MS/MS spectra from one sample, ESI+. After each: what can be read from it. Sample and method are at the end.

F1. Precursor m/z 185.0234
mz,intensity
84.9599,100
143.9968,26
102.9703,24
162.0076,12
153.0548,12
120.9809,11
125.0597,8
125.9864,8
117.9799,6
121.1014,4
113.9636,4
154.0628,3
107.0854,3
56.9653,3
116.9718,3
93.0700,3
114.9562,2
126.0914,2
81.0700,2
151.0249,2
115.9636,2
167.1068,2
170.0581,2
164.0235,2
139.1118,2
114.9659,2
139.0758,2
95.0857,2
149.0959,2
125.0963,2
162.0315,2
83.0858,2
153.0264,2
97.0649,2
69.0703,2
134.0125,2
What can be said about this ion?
Probably not a sample metabolite as such: calcium adduct ion, CaC5H9N2O3+. Elutes at 0.9 min.

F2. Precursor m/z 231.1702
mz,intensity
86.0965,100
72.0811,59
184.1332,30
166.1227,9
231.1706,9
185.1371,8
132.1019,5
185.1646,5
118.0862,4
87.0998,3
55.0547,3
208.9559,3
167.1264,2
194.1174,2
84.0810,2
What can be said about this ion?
[M+H]+ of C11H22N2O3; a weak lead is ValylIsoleucine, CCC(C)C(NC(=O)C(N)C(C)C)C(=O)O or something close to it. Elutes at 0.9 min.

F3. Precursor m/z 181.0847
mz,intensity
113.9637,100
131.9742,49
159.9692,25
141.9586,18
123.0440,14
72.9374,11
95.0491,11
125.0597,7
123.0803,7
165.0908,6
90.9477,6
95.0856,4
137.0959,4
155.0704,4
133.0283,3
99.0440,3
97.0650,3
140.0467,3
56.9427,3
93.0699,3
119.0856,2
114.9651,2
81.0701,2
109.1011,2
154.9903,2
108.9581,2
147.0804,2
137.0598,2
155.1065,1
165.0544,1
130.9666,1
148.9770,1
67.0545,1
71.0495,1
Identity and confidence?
Ion formula C10H13O3+; adduct and structure open. Some main peaks are unassigned, so the spectrum may be mixed. Elutes at 0.9 min.

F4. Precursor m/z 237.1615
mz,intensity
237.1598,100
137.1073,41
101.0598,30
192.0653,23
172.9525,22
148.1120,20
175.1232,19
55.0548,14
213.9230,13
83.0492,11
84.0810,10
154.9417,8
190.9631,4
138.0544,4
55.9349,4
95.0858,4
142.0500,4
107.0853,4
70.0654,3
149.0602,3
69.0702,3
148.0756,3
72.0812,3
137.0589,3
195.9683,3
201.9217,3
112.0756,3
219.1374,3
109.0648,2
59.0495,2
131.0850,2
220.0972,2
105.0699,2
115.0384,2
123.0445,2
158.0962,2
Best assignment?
C13H21N2O2+; most likely C13H20N2O2 as [M+H]+. No structure assigned. Elutes at 1.0 min.

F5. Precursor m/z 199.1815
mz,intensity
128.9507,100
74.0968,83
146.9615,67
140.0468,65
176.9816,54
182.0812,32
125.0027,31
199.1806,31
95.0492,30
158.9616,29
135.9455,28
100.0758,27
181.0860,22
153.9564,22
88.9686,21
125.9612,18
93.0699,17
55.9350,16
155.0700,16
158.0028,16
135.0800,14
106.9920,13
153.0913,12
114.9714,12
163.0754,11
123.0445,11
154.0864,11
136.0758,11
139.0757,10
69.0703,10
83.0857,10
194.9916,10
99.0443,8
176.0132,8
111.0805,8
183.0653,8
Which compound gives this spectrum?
Best ion formula, uncertain: C11H23N2O+. This scan alone may not settle the call. Some main peaks are unassigned, so the spectrum may be mixed. Elutes at 1.0 min.

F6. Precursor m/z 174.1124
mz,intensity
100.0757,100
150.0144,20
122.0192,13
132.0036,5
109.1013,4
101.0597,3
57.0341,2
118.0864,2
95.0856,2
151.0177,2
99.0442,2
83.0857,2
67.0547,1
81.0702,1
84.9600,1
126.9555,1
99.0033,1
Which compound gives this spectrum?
C8H16NO3+; most likely C8H15NO3 as [M+H]+. No structure assigned. Elutes at 1.0 min.

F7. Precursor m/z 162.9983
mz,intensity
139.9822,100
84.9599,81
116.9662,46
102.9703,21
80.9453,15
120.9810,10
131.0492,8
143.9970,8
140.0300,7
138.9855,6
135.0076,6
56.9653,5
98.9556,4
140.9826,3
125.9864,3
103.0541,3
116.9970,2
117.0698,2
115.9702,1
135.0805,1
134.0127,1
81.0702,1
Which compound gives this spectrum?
Reads as inorganic or metal-containing ion. This scan alone may not settle the call. Elutes at 1.0 min.

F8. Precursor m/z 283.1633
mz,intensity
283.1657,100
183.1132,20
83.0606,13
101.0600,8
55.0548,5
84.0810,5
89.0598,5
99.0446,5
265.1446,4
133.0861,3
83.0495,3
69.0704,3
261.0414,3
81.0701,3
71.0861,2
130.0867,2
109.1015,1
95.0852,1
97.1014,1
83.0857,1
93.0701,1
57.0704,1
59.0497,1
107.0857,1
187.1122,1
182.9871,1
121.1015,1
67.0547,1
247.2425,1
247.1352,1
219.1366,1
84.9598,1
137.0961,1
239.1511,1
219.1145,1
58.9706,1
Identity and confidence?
Best ion formula, uncertain: C14H23N2O4+. Elutes at 1.0 min.

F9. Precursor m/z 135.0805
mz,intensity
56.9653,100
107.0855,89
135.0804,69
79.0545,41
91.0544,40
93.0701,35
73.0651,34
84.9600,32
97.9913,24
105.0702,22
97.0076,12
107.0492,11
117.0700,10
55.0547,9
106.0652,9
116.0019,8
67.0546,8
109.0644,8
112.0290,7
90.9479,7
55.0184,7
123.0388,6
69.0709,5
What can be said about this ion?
Mass differences fit CO to 107.0855, C2H4 to 107.0492, CH2O to 105.0702, C2H2O to 93.0701. Ion formula C9H11O+; adduct and structure open. Elutes at 1.0 min.

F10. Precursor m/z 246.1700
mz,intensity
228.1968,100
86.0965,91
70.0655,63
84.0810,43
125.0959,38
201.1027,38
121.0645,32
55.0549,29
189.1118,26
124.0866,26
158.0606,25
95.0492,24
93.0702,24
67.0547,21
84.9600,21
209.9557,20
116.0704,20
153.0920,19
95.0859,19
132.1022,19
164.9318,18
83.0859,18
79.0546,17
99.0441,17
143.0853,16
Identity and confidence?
Best ion formula, uncertain: C12H24NO4+. Elutes at 1.0 min.

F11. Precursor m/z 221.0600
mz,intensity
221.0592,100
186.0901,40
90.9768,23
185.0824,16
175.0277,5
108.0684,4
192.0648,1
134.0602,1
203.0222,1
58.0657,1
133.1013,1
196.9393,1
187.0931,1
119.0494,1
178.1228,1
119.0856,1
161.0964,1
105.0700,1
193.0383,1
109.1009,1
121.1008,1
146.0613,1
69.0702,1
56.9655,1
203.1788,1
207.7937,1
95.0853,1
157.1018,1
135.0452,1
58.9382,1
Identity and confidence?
Mass differences fit HCl to 185.0824. C10H10ClN4+; most likely C10H9ClN4 as [M+H]+. No structure assigned. This scan alone may not settle the call. Elutes at 1.0 min.
Structure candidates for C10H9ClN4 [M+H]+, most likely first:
- 4-N-(5-chloropyrimidin-2-yl)benzene-1,4-diamine, Nc1ccc(Nc2ncc(Cl)cn2)cc1: 0.22
- Nc1ccc(Nc2nccc(Cl)n2)cc1 (in silico): 0.10
- 4-N-(6-chloropyridazin-3-yl)benzene-1,4-diamine, Nc1ccc(Nc2ccc(Cl)nn2)cc1: 0.03
- something else: 0.65

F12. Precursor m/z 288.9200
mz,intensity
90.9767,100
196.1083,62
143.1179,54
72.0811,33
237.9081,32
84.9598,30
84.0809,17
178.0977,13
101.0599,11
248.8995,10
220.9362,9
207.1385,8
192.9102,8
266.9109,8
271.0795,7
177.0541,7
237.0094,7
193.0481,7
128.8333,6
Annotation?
Reads as inorganic or metal-containing ion. This scan alone may not settle the call. Elutes at 1.0 min.

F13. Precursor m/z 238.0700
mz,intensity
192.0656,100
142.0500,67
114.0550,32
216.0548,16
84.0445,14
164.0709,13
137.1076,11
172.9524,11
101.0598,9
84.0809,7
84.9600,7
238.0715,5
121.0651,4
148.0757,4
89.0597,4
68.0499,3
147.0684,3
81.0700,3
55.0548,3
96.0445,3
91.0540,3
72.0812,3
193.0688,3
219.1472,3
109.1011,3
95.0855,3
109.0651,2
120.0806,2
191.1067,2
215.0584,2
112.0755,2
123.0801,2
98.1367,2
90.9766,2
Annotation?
Mass differences fit CH2O2 to 192.0656, C2H2O3 to 164.0709. [M+H]+ of C11H11NO5; a weak lead is O=C(CN1C(=O)CCC1C(=O)O)c1ccco1 or something close to it. Elutes at 1.0 min.
Structure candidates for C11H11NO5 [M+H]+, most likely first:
- O=C(CN1C(=O)CCC1C(=O)O)c1ccco1: 0.36
- O=C(CN1C(=O)CCC1C(=O)O)c1ccoc1 (in silico): 0.03
- something else: 0.61

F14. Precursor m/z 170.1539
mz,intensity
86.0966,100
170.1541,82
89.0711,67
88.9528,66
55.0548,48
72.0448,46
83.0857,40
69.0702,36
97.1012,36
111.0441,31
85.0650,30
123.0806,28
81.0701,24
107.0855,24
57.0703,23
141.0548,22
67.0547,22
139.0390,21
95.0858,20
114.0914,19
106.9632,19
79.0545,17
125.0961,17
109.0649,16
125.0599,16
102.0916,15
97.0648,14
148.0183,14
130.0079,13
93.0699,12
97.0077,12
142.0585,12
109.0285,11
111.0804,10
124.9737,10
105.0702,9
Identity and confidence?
Mass differences fit C2H7N to 125.0961, C4H8 to 114.0914, C3H9N to 111.0804, C5H8 to 102.0916. C10H20NO+; most likely C10H19NO as [M+H]+. No structure assigned. Elutes at 1.1 min.

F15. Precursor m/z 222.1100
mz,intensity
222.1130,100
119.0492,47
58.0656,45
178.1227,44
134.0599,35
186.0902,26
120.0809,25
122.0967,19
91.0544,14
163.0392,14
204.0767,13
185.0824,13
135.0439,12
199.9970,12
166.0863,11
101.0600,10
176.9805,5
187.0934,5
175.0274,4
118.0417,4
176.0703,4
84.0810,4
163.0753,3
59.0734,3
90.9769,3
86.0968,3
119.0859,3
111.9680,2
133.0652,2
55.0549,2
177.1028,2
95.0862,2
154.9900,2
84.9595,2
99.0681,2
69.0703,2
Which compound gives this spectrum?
Mass differences fit 2 H2O to 186.0902. Small ions: 122.0967 C8H12N+, 101.0600 C5H9O2+, 86.0968 C5H12N+, 84.0810 C5H10N+, 58.0656 C3H8N+. Elutes at 1.1 min.

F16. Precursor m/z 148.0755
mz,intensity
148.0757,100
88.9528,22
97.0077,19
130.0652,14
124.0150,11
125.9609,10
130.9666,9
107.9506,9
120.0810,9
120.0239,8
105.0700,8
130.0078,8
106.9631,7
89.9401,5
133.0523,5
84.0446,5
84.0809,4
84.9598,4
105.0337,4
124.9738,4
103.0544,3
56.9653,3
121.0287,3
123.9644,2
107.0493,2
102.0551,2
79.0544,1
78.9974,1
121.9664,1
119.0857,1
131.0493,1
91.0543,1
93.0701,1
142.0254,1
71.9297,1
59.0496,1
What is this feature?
Mass differences fit H2O to 130.0652, CO to 120.0810, HNCO to 105.0700, CH3NO to 103.0544. Ion formula C9H10NO+; adduct and structure open. Elutes at 1.1 min.

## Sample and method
Mass spectrometer: Q Exactive
Run type: blank
Method: C18 positive ESI, Q Exactive
Dataset: Amerindians UrbanizationGradient
Tags: feces, urine, skin, urban
